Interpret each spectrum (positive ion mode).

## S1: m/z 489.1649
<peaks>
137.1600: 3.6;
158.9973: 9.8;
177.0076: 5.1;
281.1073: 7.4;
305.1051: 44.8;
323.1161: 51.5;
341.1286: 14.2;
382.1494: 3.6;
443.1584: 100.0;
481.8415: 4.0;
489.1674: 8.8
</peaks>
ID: Precursor loses CH2O2 to 443.1584. Candidate ion formulas, none certain: C19H29N4O9S+ (91% of fragment height). It comes off at 213 s.

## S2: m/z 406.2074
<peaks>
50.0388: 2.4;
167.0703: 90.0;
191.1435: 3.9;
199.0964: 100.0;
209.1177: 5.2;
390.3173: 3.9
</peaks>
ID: Ion formula probably C18H32NO9+. Estimated probability 0.81. It comes off at 192 s.
Peak assignments: 167.0703 = C9H11O3+; 199.0964 = C10H15O4+; 209.1177 = C12H17O3+

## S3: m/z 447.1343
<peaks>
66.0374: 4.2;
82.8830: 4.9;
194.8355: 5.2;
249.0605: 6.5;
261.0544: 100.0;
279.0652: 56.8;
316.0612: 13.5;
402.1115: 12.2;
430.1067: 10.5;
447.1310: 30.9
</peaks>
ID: Precursor loses NH3 to 430.1067. Candidate ion formulas, none certain: C28H19N2O4+ (75% of fragment height); C20H23N4O6S+ (82% of fragment height). If C28H19N2O4+: fragment formulas: 430.1067 C28H16NO4+, 402.1115 C27H16NO3+, 316.0612 C19H10NO4+, 279.0652 C17H11O4+, 261.0544 C17H9O3+. It comes off at 201 s.

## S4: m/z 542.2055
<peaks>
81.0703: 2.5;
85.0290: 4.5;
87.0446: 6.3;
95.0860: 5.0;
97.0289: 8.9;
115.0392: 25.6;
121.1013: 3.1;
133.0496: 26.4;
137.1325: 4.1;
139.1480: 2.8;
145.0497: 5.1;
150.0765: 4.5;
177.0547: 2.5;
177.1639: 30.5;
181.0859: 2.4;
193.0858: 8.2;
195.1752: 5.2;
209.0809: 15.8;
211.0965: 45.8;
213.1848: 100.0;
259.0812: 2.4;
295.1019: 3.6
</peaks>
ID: Ion formula probably C25H36NO10S+. A better scan would help confirm this. Estimated probability 0.79. It comes off at 242 s.
Peak assignments: 85.0290 = C4H5O2+; 87.0446 = C4H7O2+; 95.0860 = C7H11+; 97.0289 = C5H5O2+; 115.0392 = C5H7O3+; 133.0496 = C5H9O4+; 137.1325 = C10H17+; 145.0497 = C6H9O4+; 150.0765 = C5H12NO4+; 177.1639 = C13H21+; 193.0858 = C11H13O3+; 195.1752 = C13H23O+; 209.0809 = C11H13O4+; 211.0965 = C11H15O4+; 213.1848 = C13H25O2+

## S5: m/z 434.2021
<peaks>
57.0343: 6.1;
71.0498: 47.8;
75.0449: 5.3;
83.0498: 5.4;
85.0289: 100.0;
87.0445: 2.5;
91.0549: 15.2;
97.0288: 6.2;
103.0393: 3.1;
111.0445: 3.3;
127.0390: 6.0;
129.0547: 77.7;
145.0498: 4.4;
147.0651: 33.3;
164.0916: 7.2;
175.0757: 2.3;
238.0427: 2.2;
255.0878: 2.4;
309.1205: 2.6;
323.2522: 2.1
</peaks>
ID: [M+NH4]+ of C19H28O10; a weak lead is CC1OC(OC2C(OCc3ccccc3)OC(CO)C(O)C2O)C(O)C(O)C1O or something close to it. Class: Organooxygen compounds. Estimated probability 0.52. It comes off at 234 s.
Chance of each structure for C19H28O10 [M+NH4]+: 15% hydrangeifolin I, CC1OC(OCC2OC(OCc3ccccc3)C(O)C(O)C2O)C(O)C(O)C1O; 12% CC1OC(OC2C(OCc3ccccc3)OC(CO)C(O)C2O)C(O)C(O)C1O; 73% other
Peak assignments: 57.0343 = C3H5O+; 71.0498 = C4H7O+; 75.0449 = C3H7O2+; 83.0498 = C5H7O+; 85.0289 = C4H5O2+; 91.0549 = C7H7+; 97.0288 = C5H5O2+; 127.0390 = C6H7O3+; 129.0547 = C6H9O3+; 145.0498 = C6H9O4+; 147.0651 = C6H11O4+; 164.0916 = C6H14NO4+

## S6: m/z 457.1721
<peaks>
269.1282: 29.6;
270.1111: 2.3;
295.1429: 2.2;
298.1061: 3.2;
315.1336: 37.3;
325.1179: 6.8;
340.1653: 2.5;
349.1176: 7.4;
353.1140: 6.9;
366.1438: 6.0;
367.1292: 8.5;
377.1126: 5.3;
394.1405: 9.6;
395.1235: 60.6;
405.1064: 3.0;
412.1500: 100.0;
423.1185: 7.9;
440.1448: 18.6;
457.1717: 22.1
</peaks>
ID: [M+H]+ of C22H24N4O7; a weak lead is NC(=O)CC1NC(=O)C(N)Cc2ccc(O)c(c2)Oc2ccc(cc2)CC(C(=O)O)NC1=O or something close to it. Class: Carboxylic acids and derivatives. Estimated probability 0.52. It comes off at 196 s.
Chance of each structure for C22H24N4O7 [M+H]+: 24% NC(=O)CC1NC(=O)C(N)Cc2ccc(O)c(c2)Oc2ccc(cc2)CC(C(=O)O)NC1=O; 24% NC(=O)CC1NC(=O)C(N)Cc2ccc(O)c(c2)Oc2cccc(c2)CC(C(=O)O)NC1=O; 52% other
Peak assignments: 269.1282 = C16H17N2O2+; 315.1336 = C17H19N2O4+; 325.1179 = C18H17N2O4+; 349.1176 = C20H17N2O4+; 353.1140 = C19H17N2O5+; 366.1438 = C20H20N3O4+ (loss of C2H5NO3); 367.1292 = C20H19N2O5+ (loss of C2H6N2O2); 377.1126 = C21H17N2O5+ (loss of CH8N2O2); 394.1405 = C21H20N3O5+ (loss of CH5NO2); 395.1235 = C21H19N2O6+ (loss of CH6N2O); 412.1500 = C21H22N3O6+ (loss of CH3NO); 440.1448 = C22H22N3O7+ (loss of NH3); 457.1717 = precursor

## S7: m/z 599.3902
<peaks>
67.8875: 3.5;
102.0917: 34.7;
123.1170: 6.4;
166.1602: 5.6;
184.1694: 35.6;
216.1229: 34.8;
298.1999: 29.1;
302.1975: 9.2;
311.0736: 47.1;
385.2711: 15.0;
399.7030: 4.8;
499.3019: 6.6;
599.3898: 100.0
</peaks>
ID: By mass alone: 123.1170 C9H15+, 102.0917 C5H12NO+. It comes off at 117 s.

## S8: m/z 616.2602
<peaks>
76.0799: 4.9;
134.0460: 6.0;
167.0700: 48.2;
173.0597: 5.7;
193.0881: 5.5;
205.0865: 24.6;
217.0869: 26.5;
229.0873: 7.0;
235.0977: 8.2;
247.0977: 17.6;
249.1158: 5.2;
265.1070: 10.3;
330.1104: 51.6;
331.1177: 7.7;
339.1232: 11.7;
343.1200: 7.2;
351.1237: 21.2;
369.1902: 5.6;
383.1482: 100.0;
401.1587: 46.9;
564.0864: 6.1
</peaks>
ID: Likely formula C28H38O14 ([M+NH4]+, ion C28H42NO14+). Much of the strong signal is not assigned to this ion. It comes off at 225 s.

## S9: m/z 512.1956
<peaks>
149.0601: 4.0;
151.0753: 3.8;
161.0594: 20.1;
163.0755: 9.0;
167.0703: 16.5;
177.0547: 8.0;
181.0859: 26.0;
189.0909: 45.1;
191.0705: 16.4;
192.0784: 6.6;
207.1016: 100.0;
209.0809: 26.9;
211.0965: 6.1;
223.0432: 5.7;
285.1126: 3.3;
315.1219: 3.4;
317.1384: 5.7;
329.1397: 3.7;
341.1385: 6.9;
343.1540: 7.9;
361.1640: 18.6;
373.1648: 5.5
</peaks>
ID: Ion formula probably C24H34NO9S+. Estimated probability 0.79. It comes off at 241 s.
Peak assignments: 149.0601 = C9H9O2+; 161.0594 = C10H9O2+; 163.0755 = C10H11O2+; 167.0703 = C9H11O3+; 177.0547 = C10H9O3+; 181.0859 = C10H13O3+; 189.0909 = C12H13O2+; 191.0705 = C11H11O3+; 207.1016 = C12H15O3+; 209.0809 = C11H13O4+; 211.0965 = C11H15O4+; 223.0432 = C11H11O3S+; 317.1384 = C18H21O5+; 341.1385 = C20H21O5+; 343.1540 = C20H23O5+; 361.1640 = C20H25O6+; 373.1648 = C21H25O6+

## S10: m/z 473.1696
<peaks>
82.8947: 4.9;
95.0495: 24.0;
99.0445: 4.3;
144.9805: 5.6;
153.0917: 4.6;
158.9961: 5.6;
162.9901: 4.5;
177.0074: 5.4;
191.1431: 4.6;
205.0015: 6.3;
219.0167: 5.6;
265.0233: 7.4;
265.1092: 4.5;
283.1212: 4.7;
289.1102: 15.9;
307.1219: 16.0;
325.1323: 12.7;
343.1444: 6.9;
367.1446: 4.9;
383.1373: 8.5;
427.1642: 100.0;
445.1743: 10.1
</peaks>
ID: Precursor loses CO to 445.1743, CH2O2 to 427.1642. By mass alone: 95.0495 C6H7O+. Candidate ion formulas, none certain: C19H29N4O8S+ (93% of fragment height). It comes off at 236 s.

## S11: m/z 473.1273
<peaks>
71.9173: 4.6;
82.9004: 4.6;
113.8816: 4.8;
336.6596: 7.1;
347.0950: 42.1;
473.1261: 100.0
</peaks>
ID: Ion formula probably C18H26NaO13+. Estimated probability 0.52. It comes off at 138 s.
Chance of each structure for C18H26O13 [M+Na]+: 15% Cc1occc(=O)c1OC1OC(COCC2OC(O)C(O)C(O)C2O)C(O)C(O)C1O; 85% other
Peak assignments: 347.0950 = C12H20NaO10+; 473.1261 = precursor

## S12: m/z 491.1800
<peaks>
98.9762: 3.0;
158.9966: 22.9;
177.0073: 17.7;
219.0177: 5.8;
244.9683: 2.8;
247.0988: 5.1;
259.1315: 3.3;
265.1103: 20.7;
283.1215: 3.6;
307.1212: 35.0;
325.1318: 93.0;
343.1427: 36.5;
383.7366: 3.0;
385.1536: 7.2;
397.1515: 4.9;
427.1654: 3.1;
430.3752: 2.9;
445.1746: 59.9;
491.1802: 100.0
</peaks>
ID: Precursor loses CH2O2 to 445.1746. Candidate ion formulas, none certain: C19H31N4O9S+ (92% of fragment height). It comes off at 177 s.

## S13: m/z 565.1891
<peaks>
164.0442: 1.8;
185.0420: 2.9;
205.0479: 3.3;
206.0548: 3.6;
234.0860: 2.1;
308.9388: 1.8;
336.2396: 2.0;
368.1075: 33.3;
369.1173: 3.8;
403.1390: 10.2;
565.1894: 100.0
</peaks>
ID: Likely formula C25H34O13 ([M+Na]+, ion C25H34NaO13+). Estimated probability 0.98. It comes off at 240 s.
Chance of each structure for C25H34O13 [M+Na]+: 13% COc1cc(C(O)C(CO)Oc2c(O)cc(CCCO)cc2OC2OC(CO)C(O)C(O)C2O)ccc1O; 87% other
Peak assignments: 185.0420 = C6H10NaO5+; 205.0479 = C9H10NaO4+; 206.0548 = C9H11NaO4+•; 368.1075 = C15H21NaO9+•; 403.1390 = C21H23O8+; 565.1894 = precursor

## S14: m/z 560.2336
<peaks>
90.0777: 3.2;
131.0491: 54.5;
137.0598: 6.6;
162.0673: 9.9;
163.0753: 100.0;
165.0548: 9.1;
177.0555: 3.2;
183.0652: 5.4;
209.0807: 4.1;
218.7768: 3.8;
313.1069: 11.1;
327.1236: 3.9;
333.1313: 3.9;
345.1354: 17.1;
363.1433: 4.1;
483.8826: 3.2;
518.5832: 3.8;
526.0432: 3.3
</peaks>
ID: Ion formula probably C25H38NO13+. Another ion of the same compound would help confirm this. Estimated probability 0.79. It comes off at 240 s.
Peak assignments: 131.0491 = C9H7O+; 137.0598 = C8H9O2+; 163.0753 = C10H11O2+; 165.0548 = C9H9O3+; 183.0652 = C9H11O4+; 209.0807 = C11H13O4+; 363.1433 = C19H23O7+

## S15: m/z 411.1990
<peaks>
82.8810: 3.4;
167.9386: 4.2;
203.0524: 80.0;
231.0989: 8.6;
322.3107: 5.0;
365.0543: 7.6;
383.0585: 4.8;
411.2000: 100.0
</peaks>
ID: Ion formula probably C19H32NaO8+. Estimated probability 0.74. It comes off at 222 s.
Chance of each structure for C19H32O8 [M+Na]+: 13% Dihydroroseoside, CC(C=CC1(O)C(C)CC(=O)CC1(C)C)OC1OC(CO)C(O)C(O)C1O; 3% CC1=C(C)C(C)(C=CC(C)OC2OC(CO)C(O)C(O)C2O)CC(O)C1O; 84% other
Peak assignments: 203.0524 = C6H12NaO6+; 231.0989 = C12H16NaO3+; 411.2000 = precursor

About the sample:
Sample origin: Malvaviscus arboreus
Acquired on: Orbitrap Fusion
This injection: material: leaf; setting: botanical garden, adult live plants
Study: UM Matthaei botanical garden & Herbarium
